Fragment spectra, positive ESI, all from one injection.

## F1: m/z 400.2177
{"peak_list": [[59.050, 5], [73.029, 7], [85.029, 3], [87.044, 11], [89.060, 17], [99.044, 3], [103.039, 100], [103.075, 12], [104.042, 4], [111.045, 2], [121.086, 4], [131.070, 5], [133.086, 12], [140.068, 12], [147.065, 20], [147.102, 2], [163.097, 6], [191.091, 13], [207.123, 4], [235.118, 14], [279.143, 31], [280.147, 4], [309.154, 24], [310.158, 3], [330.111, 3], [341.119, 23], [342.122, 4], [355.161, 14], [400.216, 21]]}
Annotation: Likely formula C16H30O10 ([M+NH4]+, ion C16H34NO10+). Class: Carboxylic acids and derivatives. (p = 0.90). RT 1.8 min.
Structure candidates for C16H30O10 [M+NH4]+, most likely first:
  COC(=O)CCOCCOCCOCCOCCOCCOCC(=O)O 0.14
  CCOC(=O)COCCOCCOCCOCCOCCOCC(=O)O (in silico) 0.11
  something else 0.75
Fragment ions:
  m/z 59.050 C3H7O+
  m/z 73.029 C3H5O2+
  m/z 87.044 C4H7O2+
  m/z 89.060 C4H9O2+
  m/z 103.039 C4H7O3+
  m/z 103.075 C5H11O2+
  m/z 131.070 C6H11O3+
  m/z 133.086 C6H13O3+
  m/z 147.065 C6H11O4+
  m/z 163.097 C7H15O4+
  m/z 191.091 C8H15O5+
  m/z 235.118 C10H19O6+ (C6H15NO4 lost)
  m/z 279.143 C12H23O7+ (C4H11NO3 lost)
  m/z 309.154 C13H25O8+ (C3H9NO2 lost)
  m/z 355.161 C14H27O10+ (C2H7N lost)
  m/z 400.216 precursor

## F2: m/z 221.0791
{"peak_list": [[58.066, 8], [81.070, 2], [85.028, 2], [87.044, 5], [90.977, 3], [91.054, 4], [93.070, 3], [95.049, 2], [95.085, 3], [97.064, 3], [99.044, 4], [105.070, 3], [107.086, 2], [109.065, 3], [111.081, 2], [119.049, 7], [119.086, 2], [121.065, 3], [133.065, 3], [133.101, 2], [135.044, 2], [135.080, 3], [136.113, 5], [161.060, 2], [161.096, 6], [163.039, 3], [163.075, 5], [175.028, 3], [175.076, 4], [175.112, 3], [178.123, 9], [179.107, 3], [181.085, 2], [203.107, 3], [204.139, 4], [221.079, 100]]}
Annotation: Ion formula probably C10H14NaO4+. (p = 0.56). RT 1.8 min.
Fragment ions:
  m/z 81.070 C6H9+ (C4H5NaO4 lost)
  m/z 85.028 C4H5O2+ (C6H9NaO2 lost)
  m/z 87.044 C4H7O2+ (C6H7NaO2 lost)
  m/z 91.054 C7H7+ (C3H7NaO4 lost)
  m/z 93.070 C7H9+ (C3H5NaO4 lost)
  m/z 95.049 C6H7O+ (C4H7NaO3 lost)
  m/z 95.085 C7H11+ (C3H3NaO4 lost)
  m/z 97.064 C6H9O+ (C4H5NaO3 lost)
  m/z 99.044 C5H7O2+ (C5H7NaO2 lost)
  m/z 105.070 C8H9+ (C2H5NaO4 lost)
  m/z 107.086 C8H11+ (C2H3NaO4 lost)
  m/z 109.065 C7H9O+ (C3H5NaO3 lost)
  m/z 111.081 C7H11O+ (C3H3NaO3 lost)
  m/z 119.049 C8H7O+ (C2H7NaO3 lost)
  m/z 119.086 C9H11+ (CH3NaO4 lost)
  m/z 121.065 C8H9O+ (C2H5NaO3 lost)
  m/z 133.065 C9H9O+ (CH5NaO3 lost)
  m/z 135.044 C8H7O2+ (C2H7NaO2 lost)
  m/z 135.080 C9H11O+ (CH3NaO3 lost)
  m/z 161.060 C10H9O2+ (H5NaO2 lost)
  m/z 163.075 C10H11O2+ (H3NaO2 lost)
  m/z 181.085 C10H13O3+ (HNaO lost)
  m/z 221.079 precursor

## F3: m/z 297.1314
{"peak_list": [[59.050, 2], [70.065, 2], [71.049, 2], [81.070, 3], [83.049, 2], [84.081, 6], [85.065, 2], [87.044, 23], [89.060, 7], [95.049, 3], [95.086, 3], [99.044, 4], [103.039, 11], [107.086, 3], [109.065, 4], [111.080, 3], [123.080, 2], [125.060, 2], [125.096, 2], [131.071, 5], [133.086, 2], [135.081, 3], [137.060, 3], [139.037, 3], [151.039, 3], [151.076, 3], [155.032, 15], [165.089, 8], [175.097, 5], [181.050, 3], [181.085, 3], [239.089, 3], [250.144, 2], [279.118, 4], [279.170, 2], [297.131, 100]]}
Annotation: Mass differences fit C5H8O4 to 165.089. Fragments with one fitting formula: 107.086 C8H11+, 103.039 C4H7O3+, 95.086 C7H11+, 89.060 C4H9O2+, 87.044 C4H7O2+, 84.081 C5H10N+, 81.070 C6H9+, 70.065 C4H8N+, 59.050 C3H7O+. RT 1.8 min.

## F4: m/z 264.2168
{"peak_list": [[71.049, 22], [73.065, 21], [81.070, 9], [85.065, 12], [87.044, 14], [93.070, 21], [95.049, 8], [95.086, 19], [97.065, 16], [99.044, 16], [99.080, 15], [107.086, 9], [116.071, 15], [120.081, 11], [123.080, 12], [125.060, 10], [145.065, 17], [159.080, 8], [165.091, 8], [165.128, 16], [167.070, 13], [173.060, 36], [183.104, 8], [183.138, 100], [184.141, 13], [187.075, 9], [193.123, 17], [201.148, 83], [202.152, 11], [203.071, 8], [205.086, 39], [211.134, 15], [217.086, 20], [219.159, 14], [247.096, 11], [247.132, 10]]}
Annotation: Likely formula C13H26O4 ([M+NH4]+, ion C13H30NO4+). (p = 0.74). RT 1.8 min.
Fragment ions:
  m/z 71.049 C4H7O+ (C9H23NO3 lost)
  m/z 73.065 C4H9O+ (C9H21NO3 lost)
  m/z 81.070 C6H9+ (C7H21NO4 lost)
  m/z 85.065 C5H9O+ (C8H21NO3 lost)
  m/z 87.044 C4H7O2+ (C9H23NO2 lost)
  m/z 93.070 C7H9+ (C6H21NO4 lost)
  m/z 95.049 C6H7O+ (C7H23NO3 lost)
  m/z 95.086 C7H11+ (C6H19NO4 lost)
  m/z 97.065 C6H9O+ (C7H21NO3 lost)
  m/z 99.044 C5H7O2+ (C8H23NO2 lost)
  m/z 99.080 C6H11O+ (C7H19NO3 lost)
  m/z 107.086 C8H11+ (C5H19NO4 lost)
  m/z 123.080 C8H11O+ (C5H19NO3 lost)
  m/z 125.060 C7H9O2+ (C6H21NO2 lost)
  m/z 165.128 C11H17O+ (C2H13NO3 lost)
  m/z 183.138 C11H19O2+ (C2H11NO2 lost)
  m/z 201.148 C11H21O3+ (C2H9NO lost)
  m/z 219.159 C11H23O4+ (C2H7N lost)

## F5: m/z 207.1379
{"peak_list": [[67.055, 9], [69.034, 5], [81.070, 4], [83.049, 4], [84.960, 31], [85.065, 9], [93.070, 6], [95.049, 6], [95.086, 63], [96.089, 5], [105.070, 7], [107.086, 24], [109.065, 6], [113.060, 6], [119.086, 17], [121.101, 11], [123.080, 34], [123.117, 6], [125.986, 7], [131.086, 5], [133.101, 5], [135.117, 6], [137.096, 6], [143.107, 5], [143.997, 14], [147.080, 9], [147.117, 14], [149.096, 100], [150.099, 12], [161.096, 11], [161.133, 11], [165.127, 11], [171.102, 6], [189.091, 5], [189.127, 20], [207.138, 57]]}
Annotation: Likely formula C13H18O2 ([M+H]+, ion C13H19O2+). (p = 0.89). RT 1.8 min.
Structure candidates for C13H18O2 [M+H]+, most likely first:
  3,5,5-trimethyl-4-[(E)-3-oxobut-1-enyl]cyclohex-3-en-1-one, CC(=O)C=CC1=C(C)CC(=O)CC1(C)C 0.07
  4-Oxo-b-ionone, CC(=O)C=CC1=C(C)C(=O)CCC1(C)C 0.03
  something else 0.90
Fragment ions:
  m/z 67.055 C5H7+ (C8H12O2 lost)
  m/z 69.034 C4H5O+ (C9H14O lost)
  m/z 81.070 C6H9+ (C7H10O2 lost)
  m/z 83.049 C5H7O+ (C8H12O lost)
  m/z 85.065 C5H9O+ (C8H10O lost)
  m/z 93.070 C7H9+ (C6H10O2 lost)
  m/z 95.049 C6H7O+ (C7H12O lost)
  m/z 95.086 C7H11+ (C6H8O2 lost)
  m/z 105.070 C8H9+ (C5H10O2 lost)
  m/z 107.086 C8H11+ (C5H8O2 lost)
  m/z 109.065 C7H9O+ (C6H10O lost)
  m/z 113.060 C6H9O2+ (C7H10 lost)
  m/z 119.086 C9H11+ (C4H8O2 lost)
  m/z 121.101 C9H13+ (C4H6O2 lost)
  m/z 123.080 C8H11O+ (C5H8O lost)
  m/z 123.117 C9H15+ (C4H4O2 lost)
  m/z 131.086 C10H11+ (C3H8O2 lost)
  m/z 133.101 C10H13+ (C3H6O2 lost)
  m/z 135.117 C10H15+ (C3H4O2 lost)
  m/z 137.096 C9H13O+ (C4H6O lost)
  m/z 143.107 C8H15O2+ (C5H4 lost)
  m/z 147.080 C10H11O+ (C3H8O lost)
  m/z 147.117 C11H15+ (C2H4O2 lost)
  m/z 149.096 C10H13O+ (C3H6O lost)
  m/z 161.096 C11H13O+ (C2H6O lost)
  m/z 161.133 C12H17+ (CH2O2 lost)
  m/z 165.127 C11H17O+ (C2H2O lost)
  m/z 189.127 C13H17O+ (H2O lost)
  m/z 207.138 precursor

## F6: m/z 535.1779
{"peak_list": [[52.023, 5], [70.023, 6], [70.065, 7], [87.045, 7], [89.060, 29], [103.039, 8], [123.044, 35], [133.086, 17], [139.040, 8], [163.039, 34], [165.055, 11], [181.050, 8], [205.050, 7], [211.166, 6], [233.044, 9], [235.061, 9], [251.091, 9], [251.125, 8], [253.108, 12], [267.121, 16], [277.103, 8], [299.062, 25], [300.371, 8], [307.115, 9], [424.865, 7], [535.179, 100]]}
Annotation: Fragments with one fitting formula: 139.040 C7H7O3+, 103.039 C4H7O3+, 89.060 C4H9O2+, 87.045 C4H7O2+, 70.065 C4H8N+. RT 1.8 min.

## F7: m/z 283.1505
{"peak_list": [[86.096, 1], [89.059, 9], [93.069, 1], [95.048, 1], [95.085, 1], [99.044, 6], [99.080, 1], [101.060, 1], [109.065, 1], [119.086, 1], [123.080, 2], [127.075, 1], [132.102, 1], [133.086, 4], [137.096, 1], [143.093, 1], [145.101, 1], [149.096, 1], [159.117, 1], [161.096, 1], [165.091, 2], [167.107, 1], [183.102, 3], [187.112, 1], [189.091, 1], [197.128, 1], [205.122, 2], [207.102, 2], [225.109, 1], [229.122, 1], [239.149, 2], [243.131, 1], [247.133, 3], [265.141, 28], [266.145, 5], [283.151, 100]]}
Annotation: Ion formula probably C13H24NaO5+. This scan alone may not settle the call. (p = 0.60). RT 1.8 min.
Fragment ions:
  m/z 89.059 C4H9O2+ (C9H15NaO3 lost)
  m/z 99.044 C5H7O2+ (C8H17NaO3 lost)
  m/z 99.080 C6H11O+ (C7H13NaO4 lost)
  m/z 109.065 C7H9O+ (C6H15NaO4 lost)
  m/z 123.080 C8H11O+ (C5H13NaO4 lost)
  m/z 133.086 C6H13O3+ (C7H11NaO2 lost)
  m/z 137.096 C9H13O+ (C4H11NaO4 lost)
  m/z 165.091 C10H13O2+ (C3H11NaO3 lost)
  m/z 183.102 C10H15O3+ (C3H9NaO2 lost)
  m/z 205.122 C13H17O2+ (H7NaO3 lost)
  m/z 265.141 C13H22NaO4+ (H2O lost)
  m/z 283.151 precursor

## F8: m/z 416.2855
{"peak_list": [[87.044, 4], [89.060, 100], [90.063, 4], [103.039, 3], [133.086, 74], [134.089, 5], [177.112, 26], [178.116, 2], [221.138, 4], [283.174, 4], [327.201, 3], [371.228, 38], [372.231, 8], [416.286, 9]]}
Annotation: Likely formula C18H38O9 ([M+NH4]+, ion C18H42NO9+). (p = 0.84). RT 1.8 min.
Structure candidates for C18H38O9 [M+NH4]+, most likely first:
  3,6,9,12,15,18,21,24-octaoxahexacosan-1-ol, CCOCCOCCOCCOCCOCCOCCOCCOCCO 0.41
  something else 0.59
Fragment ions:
  m/z 87.044 C4H7O2+
  m/z 89.060 C4H9O2+
  m/z 133.086 C6H13O3+
  m/z 177.112 C8H17O4+
  m/z 221.138 C10H21O5+ (C8H21NO4 lost)
  m/z 371.228 C16H35O9+ (C2H7N lost)
  m/z 416.286 precursor

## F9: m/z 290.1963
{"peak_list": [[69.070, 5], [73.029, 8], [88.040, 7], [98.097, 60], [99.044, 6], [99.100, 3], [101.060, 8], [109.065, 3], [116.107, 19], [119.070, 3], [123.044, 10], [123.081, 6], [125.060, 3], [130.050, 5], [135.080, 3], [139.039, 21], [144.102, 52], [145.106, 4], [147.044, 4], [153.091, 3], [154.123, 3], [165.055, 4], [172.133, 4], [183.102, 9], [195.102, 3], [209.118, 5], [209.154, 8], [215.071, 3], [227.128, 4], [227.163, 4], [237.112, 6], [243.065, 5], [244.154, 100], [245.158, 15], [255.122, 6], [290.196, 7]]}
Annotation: Ion formula probably C14H28NO5+. This scan alone may not settle the call. (p = 0.74). RT 1.8 min.
Fragment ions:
  m/z 69.070 C5H9+
  m/z 73.029 C3H5O2+
  m/z 88.040 C3H6NO2+
  m/z 98.097 C6H12N+ (C8H16O5 lost)
  m/z 99.044 C5H7O2+ (C9H21NO3 lost)
  m/z 101.060 C5H9O2+ (C9H19NO3 lost)
  m/z 116.107 C6H14NO+ (C8H14O4 lost)
  m/z 123.044 C7H7O2+ (C7H21NO3 lost)
  m/z 123.081 C8H11O+ (C6H17NO4 lost)
  m/z 130.050 C5H8NO3+ (C9H20O2 lost)
  m/z 139.039 C7H7O3+ (C7H21NO2 lost)
  m/z 144.102 C7H14NO2+ (C7H14O3 lost)
  m/z 209.118 C12H17O3+ (C2H11NO2 lost)
  m/z 209.154 C13H21O2+ (CH7NO3 lost)
  m/z 227.128 C12H19O4+ (C2H9NO lost)
  m/z 244.154 C12H22NO4+ (C2H6O lost)
  m/z 290.196 precursor

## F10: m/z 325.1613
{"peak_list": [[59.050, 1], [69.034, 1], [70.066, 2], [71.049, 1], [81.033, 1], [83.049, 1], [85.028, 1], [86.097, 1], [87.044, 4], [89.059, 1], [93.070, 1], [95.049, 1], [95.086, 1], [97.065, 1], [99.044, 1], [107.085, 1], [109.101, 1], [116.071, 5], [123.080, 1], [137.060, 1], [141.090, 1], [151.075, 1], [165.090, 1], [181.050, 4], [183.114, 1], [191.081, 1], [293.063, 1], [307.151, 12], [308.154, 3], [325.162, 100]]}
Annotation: Mass differences fit H2O to 307.151. Fragments with one fitting formula: 116.071 C5H10NO2+, 95.086 C7H11+, 87.044 C4H7O2+, 85.028 C4H5O2+, 70.066 C4H8N+, 69.034 C4H5O+, 59.050 C3H7O+. RT 1.8 min.

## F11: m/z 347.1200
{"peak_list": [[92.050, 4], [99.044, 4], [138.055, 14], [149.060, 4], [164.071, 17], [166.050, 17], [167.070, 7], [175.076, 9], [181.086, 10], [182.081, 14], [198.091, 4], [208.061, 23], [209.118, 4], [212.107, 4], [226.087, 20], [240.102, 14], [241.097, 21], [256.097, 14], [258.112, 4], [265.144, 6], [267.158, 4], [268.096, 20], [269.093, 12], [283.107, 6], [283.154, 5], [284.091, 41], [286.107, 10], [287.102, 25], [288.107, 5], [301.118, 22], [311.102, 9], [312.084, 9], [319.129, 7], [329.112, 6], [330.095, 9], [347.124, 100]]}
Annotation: Mass differences fit H2O + NH3 to 312.084. Fragments with one fitting formula: 92.050 C6H6N+. RT 1.8 min.

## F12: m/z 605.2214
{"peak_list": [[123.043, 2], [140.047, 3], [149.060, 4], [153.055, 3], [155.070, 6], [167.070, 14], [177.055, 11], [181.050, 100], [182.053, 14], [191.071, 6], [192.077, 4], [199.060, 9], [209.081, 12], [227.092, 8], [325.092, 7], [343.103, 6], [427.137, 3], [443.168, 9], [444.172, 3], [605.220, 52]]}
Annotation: Tentatively Lyoniresinol 9'-glucoside, COc1cc(C2c3c(cc(OC)c(O)c3OC)CC(CO)C2COC2OC(CO)C(O)C(O)C2O)cc(OC)c1O or a related isomer (C28H38O13, [M+Na]+). This scan alone may not settle the call. (p = 0.52). RT 1.9 min.
Structure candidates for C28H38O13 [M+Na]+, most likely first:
  Lyoniresinol 9'-glucoside, COc1cc(C2c3c(cc(OC)c(O)c3OC)CC(CO)C2COC2OC(CO)C(O)C(O)C2O)cc(OC)c1O 0.20
  COc1cc(CC2COC(c3cc(OC)c(O)c(OC)c3)C2COC2OC(CO)C(O)C(O)C2O)cc(OC)c1O 0.08
  Lyoniresinol 9-glucoside, COc1cc(C2c3c(cc(OC)c(O)c3OC)CC(COC3OC(CO)C(O)C(O)C3O)C2CO)cc(OC)c1O 0.03
  something else 0.69
Fragment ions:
  m/z 155.070 C8H11O3+
  m/z 167.070 C9H11O3+
  m/z 177.055 C10H9O3+
  m/z 181.050 C9H9O4+
  m/z 191.071 C11H11O3+
  m/z 199.060 C9H11O5+
  m/z 209.081 C11H13O4+
  m/z 227.092 C11H15O5+
  m/z 443.168 C22H28NaO8+ (C6H10O5 lost)
  m/z 605.220 precursor

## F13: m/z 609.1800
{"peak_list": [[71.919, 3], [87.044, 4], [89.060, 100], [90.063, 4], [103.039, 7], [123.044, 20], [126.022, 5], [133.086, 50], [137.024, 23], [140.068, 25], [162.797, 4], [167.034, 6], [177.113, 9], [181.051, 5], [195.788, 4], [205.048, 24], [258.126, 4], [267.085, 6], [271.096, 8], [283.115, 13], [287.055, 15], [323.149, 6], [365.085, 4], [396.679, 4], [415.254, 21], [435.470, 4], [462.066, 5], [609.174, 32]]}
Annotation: Ion formula probably C28H33O15+. This scan alone may not settle the call. (p = 0.76). RT 1.9 min.
Fragment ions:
  m/z 87.044 C4H7O2+
  m/z 89.060 C4H9O2+
  m/z 103.039 C4H7O3+
  m/z 123.044 C7H7O2+
  m/z 133.086 C6H13O3+
  m/z 137.024 C7H5O3+
  m/z 167.034 C8H7O4+
  m/z 177.113 C8H17O4+
  m/z 181.051 C9H9O4+
  m/z 271.096 C16H15O4+
  m/z 287.055 C15H11O6+
  m/z 323.149 C17H23O6+
  m/z 365.085 C17H17O9+

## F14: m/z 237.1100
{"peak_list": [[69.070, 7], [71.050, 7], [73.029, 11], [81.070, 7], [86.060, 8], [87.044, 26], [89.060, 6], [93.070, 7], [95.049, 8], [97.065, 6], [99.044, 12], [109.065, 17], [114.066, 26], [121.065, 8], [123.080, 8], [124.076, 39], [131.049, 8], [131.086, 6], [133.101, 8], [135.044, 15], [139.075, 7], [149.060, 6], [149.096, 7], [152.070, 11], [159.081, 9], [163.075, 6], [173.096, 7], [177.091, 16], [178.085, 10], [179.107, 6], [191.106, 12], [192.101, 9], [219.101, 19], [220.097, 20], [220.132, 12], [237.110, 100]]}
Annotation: Fragments with one fitting formula: 93.070 C7H9+, 89.060 C4H9O2+, 87.044 C4H7O2+, 86.060 C4H8NO+, 81.070 C6H9+, 73.029 C3H5O2+, 71.050 C4H7O+, 69.070 C5H9+. RT 1.9 min.

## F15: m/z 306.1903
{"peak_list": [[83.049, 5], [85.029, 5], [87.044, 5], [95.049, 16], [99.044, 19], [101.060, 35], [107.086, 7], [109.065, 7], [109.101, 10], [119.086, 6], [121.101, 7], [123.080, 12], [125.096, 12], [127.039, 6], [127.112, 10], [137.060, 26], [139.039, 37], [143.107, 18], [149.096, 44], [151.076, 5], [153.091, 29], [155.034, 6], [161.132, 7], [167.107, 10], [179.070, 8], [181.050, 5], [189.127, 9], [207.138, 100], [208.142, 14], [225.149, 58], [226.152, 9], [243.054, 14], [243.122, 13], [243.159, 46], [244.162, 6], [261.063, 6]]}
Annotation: Likely formula C14H24O6 ([M+NH4]+, ion C14H28NO6+). (p = 0.87). RT 1.9 min.
Fragment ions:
  m/z 83.049 C5H7O+
  m/z 85.029 C4H5O2+
  m/z 87.044 C4H7O2+
  m/z 95.049 C6H7O+
  m/z 99.044 C5H7O2+
  m/z 101.060 C5H9O2+
  m/z 107.086 C8H11+ (C6H17NO6 lost)
  m/z 109.065 C7H9O+ (C7H19NO5 lost)
  m/z 109.101 C8H13+ (C6H15NO6 lost)
  m/z 119.086 C9H11+ (C5H17NO6 lost)
  m/z 121.101 C9H13+ (C5H15NO6 lost)
  m/z 123.080 C8H11O+ (C6H17NO5 lost)
  m/z 125.096 C8H13O+ (C6H15NO5 lost)
  m/z 127.039 C6H7O3+ (C8H21NO3 lost)
  m/z 127.112 C8H15O+ (C6H13NO5 lost)
  m/z 137.060 C8H9O2+ (C6H19NO4 lost)
  m/z 139.039 C7H7O3+ (C7H21NO3 lost)
  m/z 143.107 C8H15O2+ (C6H13NO4 lost)
  m/z 149.096 C10H13O+ (C4H15NO5 lost)
  m/z 151.076 C9H11O2+ (C5H17NO4 lost)
  m/z 153.091 C9H13O2+ (C5H15NO4 lost)
  m/z 155.034 C7H7O4+ (C7H21NO2 lost)
  m/z 161.132 C12H17+ (C2H11NO6 lost)
  m/z 167.107 C10H15O2+ (C4H13NO4 lost)
  m/z 189.127 C13H17O+ (CH11NO5 lost)
  m/z 207.138 C13H19O2+ (CH9NO4 lost)
  m/z 225.149 C13H21O3+ (CH7NO3 lost)
  m/z 243.122 C12H19O5+ (C2H9NO lost)
  m/z 243.159 C13H23O4+ (CH5NO2 lost)

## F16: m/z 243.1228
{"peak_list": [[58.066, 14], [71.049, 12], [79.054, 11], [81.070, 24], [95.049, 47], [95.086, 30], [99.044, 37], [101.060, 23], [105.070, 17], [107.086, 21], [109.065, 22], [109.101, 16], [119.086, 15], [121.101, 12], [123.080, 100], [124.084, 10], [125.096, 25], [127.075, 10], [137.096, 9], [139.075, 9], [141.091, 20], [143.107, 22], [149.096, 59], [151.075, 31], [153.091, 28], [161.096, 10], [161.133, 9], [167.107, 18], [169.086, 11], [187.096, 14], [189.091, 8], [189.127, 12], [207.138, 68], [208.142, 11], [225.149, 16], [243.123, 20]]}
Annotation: Likely formula C12H18O5 ([M+H]+, ion C12H19O5+). (p = 0.87). RT 1.9 min.
Fragment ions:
  m/z 71.049 C4H7O+ (C8H12O4 lost)
  m/z 79.054 C6H7+ (C6H12O5 lost)
  m/z 81.070 C6H9+ (C6H10O5 lost)
  m/z 95.049 C6H7O+ (C6H12O4 lost)
  m/z 95.086 C7H11+ (C5H8O5 lost)
  m/z 99.044 C5H7O2+ (C7H12O3 lost)
  m/z 101.060 C5H9O2+ (C7H10O3 lost)
  m/z 105.070 C8H9+ (C4H10O5 lost)
  m/z 107.086 C8H11+ (C4H8O5 lost)
  m/z 109.065 C7H9O+ (C5H10O4 lost)
  m/z 109.101 C8H13+ (C4H6O5 lost)
  m/z 119.086 C9H11+ (C3H8O5 lost)
  m/z 121.101 C9H13+ (C3H6O5 lost)
  m/z 123.080 C8H11O+ (C4H8O4 lost)
  m/z 125.096 C8H13O+ (C4H6O4 lost)
  m/z 127.075 C7H11O2+ (C5H8O3 lost)
  m/z 137.096 C9H13O+ (C3H6O4 lost)
  m/z 139.075 C8H11O2+ (C4H8O3 lost)
  m/z 141.091 C8H13O2+ (C4H6O3 lost)
  m/z 143.107 C8H15O2+ (C4H4O3 lost)
  m/z 149.096 C10H13O+ (C2H6O4 lost)
  m/z 151.075 C9H11O2+ (C3H8O3 lost)
  m/z 153.091 C9H13O2+ (C3H6O3 lost)
  m/z 161.096 C11H13O+ (CH6O4 lost)
  m/z 167.107 C10H15O2+ (C2H4O3 lost)
  m/z 169.086 C9H13O3+ (C3H6O2 lost)
  m/z 187.096 C9H15O4+ (C3H4O lost)
  m/z 189.091 C12H13O2+ (3 H2O lost)
  m/z 243.123 precursor

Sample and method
Source: Homo sapiens
Instrument: Q Exactive
Method: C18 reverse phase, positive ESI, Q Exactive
Material: feces
Time: day 3
Extract: ethanol-water (9:1)
